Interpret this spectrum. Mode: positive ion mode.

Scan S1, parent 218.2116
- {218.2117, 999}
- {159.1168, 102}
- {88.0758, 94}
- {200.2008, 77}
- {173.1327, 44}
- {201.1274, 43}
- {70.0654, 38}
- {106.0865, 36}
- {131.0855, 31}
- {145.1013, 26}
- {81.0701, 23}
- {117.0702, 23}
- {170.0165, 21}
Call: Composition C12H28NO2+; not identified further. It comes off at 201 s.

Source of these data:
Organism or sample type: Rattus norvegicus
MS platform: Q Exactive
Preparation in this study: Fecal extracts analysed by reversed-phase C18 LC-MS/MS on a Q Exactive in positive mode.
Treatment: prebiotic diet
Setting: normal light-dark cycle
Material: feces
Dataset: ONR Primary - Rat - fecal
Tags: ONR, Stool, metabolomics, sleep, GNPS
Repository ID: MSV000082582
